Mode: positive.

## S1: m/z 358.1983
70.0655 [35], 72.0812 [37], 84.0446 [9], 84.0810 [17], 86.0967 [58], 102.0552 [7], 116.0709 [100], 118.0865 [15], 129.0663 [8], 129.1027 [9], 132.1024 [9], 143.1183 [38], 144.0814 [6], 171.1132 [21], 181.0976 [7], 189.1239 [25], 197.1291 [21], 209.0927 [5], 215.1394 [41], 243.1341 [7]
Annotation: [M+H]+ of C16H27N3O6; a weak lead is Glu-Ile-Pro, CCC(C)C(NC(=O)C(N)CCC(=O)O)C(=O)N1CCCC1C(=O)O or something close to it. Class: Carboxylic acids and derivatives. (p = 0.51).
Fragment ions: 243.1341 C11H19N2O4+; 215.1394 C10H19N2O3+; 209.0927 C10H13N2O3+; 197.1291 C10H17N2O2+; 189.1239 C8H17N2O3+; 181.0976 C9H13N2O2+; 171.1132 C8H15N2O2+; 144.0814 C10H10N+; 143.1183 C7H15N2O+; 132.1024 C6H14NO2+; 129.1027 C6H13N2O+; 129.0663 C5H9N2O2+; 118.0865 C5H12NO2+; 116.0709 C5H10NO2+; 102.0552 C4H8NO2+; 86.0967 C5H12N+; 84.0810 C5H10N+; 84.0446 C4H6NO+; 72.0812 C4H10N+; 70.0655 C4H8N+
Chance of each structure for C16H27N3O6 [M+H]+: Glu-Ile-Pro, CCC(C)C(NC(=O)C(N)CCC(=O)O)C(=O)N1CCCC1C(=O)O, p=24%; Glu-Leu-Pro, CC(C)CC(NC(=O)C(N)CCC(=O)O)C(=O)N1CCCC1C(=O)O, p=11%; something else, p=65%

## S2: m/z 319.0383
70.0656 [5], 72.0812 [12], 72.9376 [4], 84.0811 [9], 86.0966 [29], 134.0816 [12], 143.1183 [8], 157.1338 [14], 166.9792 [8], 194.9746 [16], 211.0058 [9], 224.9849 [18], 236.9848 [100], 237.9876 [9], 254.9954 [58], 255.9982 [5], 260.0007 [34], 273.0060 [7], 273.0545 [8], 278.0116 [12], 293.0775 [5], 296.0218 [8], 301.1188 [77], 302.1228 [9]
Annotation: By mass alone: 86.0966 C5H12N+, 84.0811 C5H10N+, 72.0812 C4H10N+, 70.0656 C4H8N+. Formula: undetermined. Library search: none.

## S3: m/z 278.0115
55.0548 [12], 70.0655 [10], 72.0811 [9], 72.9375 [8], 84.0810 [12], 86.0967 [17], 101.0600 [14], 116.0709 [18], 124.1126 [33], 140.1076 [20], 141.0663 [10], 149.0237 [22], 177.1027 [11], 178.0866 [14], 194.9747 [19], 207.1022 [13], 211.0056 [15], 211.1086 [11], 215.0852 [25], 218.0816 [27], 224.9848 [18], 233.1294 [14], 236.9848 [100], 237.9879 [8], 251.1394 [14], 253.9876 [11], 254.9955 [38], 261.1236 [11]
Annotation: Reads as iron adduct ion (FeC11H12NO4+). (p = 0.80).

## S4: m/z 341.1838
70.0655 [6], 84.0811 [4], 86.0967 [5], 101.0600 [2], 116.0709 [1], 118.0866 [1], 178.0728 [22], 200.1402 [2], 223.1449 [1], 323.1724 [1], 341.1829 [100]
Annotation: By mass alone: 118.0866 C5H12NO2+, 101.0600 C5H9O2+, 86.0967 C5H12N+, 84.0811 C5H10N+, 70.0655 C4H8N+. Formula: undetermined. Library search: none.

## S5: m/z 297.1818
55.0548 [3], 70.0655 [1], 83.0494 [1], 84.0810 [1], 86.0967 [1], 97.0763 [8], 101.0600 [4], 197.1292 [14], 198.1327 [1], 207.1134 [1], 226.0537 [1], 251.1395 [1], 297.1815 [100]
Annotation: Best ion formula, uncertain: C15H25N2O4+. (p = 0.81).
Fragment ions: 297.1815 precursor; 251.1395 C13H19N2O3+; 207.1134 C11H15N2O2+; 197.1292 C10H17N2O2+; 101.0600 C5H9O2+; 97.0763 C5H9N2+; 86.0967 C5H12N+; 84.0810 C5H10N+; 83.0494 C5H7O+; 70.0655 C4H8N+; 55.0548 C4H7+

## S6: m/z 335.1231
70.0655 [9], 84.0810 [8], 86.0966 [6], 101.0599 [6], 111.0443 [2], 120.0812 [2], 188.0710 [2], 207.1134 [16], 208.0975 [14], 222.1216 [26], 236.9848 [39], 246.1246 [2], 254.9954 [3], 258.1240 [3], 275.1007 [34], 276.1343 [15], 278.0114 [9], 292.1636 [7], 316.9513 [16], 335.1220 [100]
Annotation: Best ion formula, uncertain: C14H20N2NaO6+. Another ion of the same compound would help confirm this. (p = 0.58).
Fragment ions: 335.1220 precursor; 275.1007 C12H16N2NaO4+; 208.0975 C11H14NO3+; 207.1134 C11H15N2O2+; 188.0710 C11H10NO2+; 120.0812 C8H10N+; 111.0443 C6H7O2+; 101.0599 C5H9O2+; 86.0966 C5H12N+; 84.0810 C5H10N+; 70.0655 C4H8N+

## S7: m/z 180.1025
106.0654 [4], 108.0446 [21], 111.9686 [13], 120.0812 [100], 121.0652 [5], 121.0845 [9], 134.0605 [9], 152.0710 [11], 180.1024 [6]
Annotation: [M+H]+ of C10H13NO2; probably Methyl l-phenylalaninate, COC(=O)C(N)Cc1ccccc1 or a near isomer. Class: Carboxylic acids and derivatives. (p = 0.87).
Fragment ions: 180.1024 precursor; 152.0710 C8H10NO2+; 134.0605 C8H8NO+; 121.0652 C8H9O+; 120.0812 C8H10N+; 108.0446 C6H6NO+; 106.0654 C7H8N+
Chance of each structure for C10H13NO2 [M+H]+: Methyl l-phenylalaninate, COC(=O)C(N)Cc1ccccc1, p=47%; something else, p=53%

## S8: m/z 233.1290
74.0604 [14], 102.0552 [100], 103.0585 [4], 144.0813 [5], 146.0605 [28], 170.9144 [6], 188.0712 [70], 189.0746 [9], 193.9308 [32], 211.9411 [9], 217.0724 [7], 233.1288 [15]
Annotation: [M+H]+ of C13H16N2O2, probably 2-(dimethylamino)-3-(1H-indol-3-yl)propanoic acid, CN(C)C(Cc1c[nH]c2ccccc12)C(=O)O. Class: Indoles and derivatives. (p = 0.71).
Fragment ions: 233.1288 precursor; 188.0712 C11H10NO2+; 146.0605 C9H8NO+; 144.0813 C10H10N+; 102.0552 C4H8NO2+ (*C(C(=O)O)N(C)C); 74.0604 C3H8NO+
Chance of each structure for C13H16N2O2 [M+H]+: 2-(dimethylamino)-3-(1H-indol-3-yl)propanoic acid, CN(C)C(Cc1c[nH]c2ccccc12)C(=O)O, p=71%; something else, p=29%

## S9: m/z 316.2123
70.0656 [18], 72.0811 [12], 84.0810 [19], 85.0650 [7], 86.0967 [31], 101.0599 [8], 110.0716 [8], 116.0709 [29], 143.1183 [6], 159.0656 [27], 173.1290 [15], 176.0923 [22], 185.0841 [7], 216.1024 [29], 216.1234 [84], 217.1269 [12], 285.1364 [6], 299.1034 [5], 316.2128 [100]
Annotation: Ion C16H30NO5+, likely [M+H]+ of C16H29NO5; structure open. (p = 0.71).
Fragment ions: 316.2128 precursor; 216.1234 C10H18NO4+; 176.0923 C7H14NO4+; 159.0656 C7H11O4+; 116.0709 C5H10NO2+; 101.0599 C5H9O2+; 86.0967 C5H12N+; 85.0650 C5H9O+; 84.0810 C5H10N+; 72.0811 C4H10N+; 70.0656 C4H8N+
Chance of each structure for C16H29NO5 [M+H]+: COC(=O)CCC(=O)OCCN1C(C)(C)CC(O)CC1(C)C, p=34%; C=C(CC(=O)OC)OOCCN1C(C)(C)CC(O)CC1(C)C, p=19%; something else, p=47%

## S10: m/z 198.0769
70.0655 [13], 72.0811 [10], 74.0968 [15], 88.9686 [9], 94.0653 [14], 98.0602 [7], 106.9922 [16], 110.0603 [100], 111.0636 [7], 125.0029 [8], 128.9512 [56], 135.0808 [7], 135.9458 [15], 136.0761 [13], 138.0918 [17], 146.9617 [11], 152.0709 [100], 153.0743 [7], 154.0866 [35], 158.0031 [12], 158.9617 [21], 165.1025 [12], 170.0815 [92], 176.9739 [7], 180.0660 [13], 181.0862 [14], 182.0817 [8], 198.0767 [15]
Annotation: Best ion formula, uncertain: C9H12NO4+. (p = 0.77).
Fragment ions: 198.0767 precursor; 180.0660 C9H10NO3+; 170.0815 C8H12NO3+; 154.0866 C8H12NO2+; 152.0709 C8H10NO2+; 136.0761 C8H10NO+; 110.0603 C6H8NO+; 98.0602 C5H8NO+; 94.0653 C6H8N+; 70.0655 C4H8N+

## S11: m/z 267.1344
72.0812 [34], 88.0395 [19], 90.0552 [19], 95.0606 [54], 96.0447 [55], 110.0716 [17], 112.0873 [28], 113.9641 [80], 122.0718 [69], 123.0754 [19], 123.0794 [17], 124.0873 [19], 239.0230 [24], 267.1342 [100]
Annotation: Best ion formula, uncertain: C13H19N2O4+. This spectrum alone may not be enough to confirm it.

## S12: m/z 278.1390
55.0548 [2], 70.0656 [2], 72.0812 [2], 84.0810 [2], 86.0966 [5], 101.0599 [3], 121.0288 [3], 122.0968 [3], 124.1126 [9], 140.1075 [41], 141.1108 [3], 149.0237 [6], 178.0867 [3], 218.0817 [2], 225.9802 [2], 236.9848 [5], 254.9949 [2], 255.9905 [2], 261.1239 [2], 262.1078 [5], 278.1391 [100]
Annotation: Ion C15H20NO4+, likely [M+H]+ of C15H19NO4; structure open. Class: Benzene and substituted derivatives. (p = 0.89).
Fragment ions: 278.1391 precursor; 262.1078 C14H16NO4+; 218.0817 C12H12NO3+; 178.0867 C10H12NO2+; 149.0237 C8H5O3+; 140.1075 C8H14NO+; 124.1126 C8H14N+; 122.0968 C8H12N+; 121.0288 C7H5O2+; 101.0599 C5H9O2+; 86.0966 C5H12N+; 84.0810 C5H10N+; 72.0812 C4H10N+; 70.0656 C4H8N+; 55.0548 C4H7+

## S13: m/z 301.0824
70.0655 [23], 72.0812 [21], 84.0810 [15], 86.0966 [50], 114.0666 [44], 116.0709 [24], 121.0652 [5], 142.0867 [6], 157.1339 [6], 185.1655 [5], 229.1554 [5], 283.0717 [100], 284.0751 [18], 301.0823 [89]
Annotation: Tentatively CN(C)c1ccc2nc3c(C(=O)O)cc(=O)c(O)c-3oc2c1 (C15H12N2O5, [M+H]+).

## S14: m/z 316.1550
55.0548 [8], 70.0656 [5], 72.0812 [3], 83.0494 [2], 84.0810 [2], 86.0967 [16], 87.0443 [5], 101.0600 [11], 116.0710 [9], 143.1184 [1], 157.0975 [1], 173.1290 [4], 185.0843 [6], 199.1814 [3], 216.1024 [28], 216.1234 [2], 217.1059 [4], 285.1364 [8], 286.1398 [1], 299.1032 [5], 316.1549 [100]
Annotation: Best ion formula, uncertain: C18H22NO4+. This spectrum alone may not be enough to confirm it. (p = 0.74).
Fragment ions: 316.1549 precursor; 285.1364 C17H19NO3+•; 216.1234 C10H18NO4+; 216.1024 C13H14NO2+; 185.0843 C12H11NO+•; 101.0600 C5H9O2+; 87.0443 C4H7O2+; 83.0494 C5H7O+; 55.0548 C4H7+

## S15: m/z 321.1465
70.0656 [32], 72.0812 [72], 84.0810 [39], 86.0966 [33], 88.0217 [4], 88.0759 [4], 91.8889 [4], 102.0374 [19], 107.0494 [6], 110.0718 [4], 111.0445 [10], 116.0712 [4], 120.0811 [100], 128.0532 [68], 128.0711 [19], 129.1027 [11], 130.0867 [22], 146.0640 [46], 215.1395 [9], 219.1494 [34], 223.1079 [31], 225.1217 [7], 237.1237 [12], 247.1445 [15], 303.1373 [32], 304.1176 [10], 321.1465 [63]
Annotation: Precursor loses H2O to 303.1373. By mass alone: 130.0867 C6H12NO2+, 129.1027 C6H13N2O+, 128.0711 C6H10NO2+, 120.0811 C8H10N+, 111.0445 C6H7O2+, 107.0494 C7H7O+, 86.0966 C5H12N+, 84.0810 C5H10N+, 72.0812 C4H10N+, 70.0656 C4H8N+. Formula: undetermined. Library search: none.
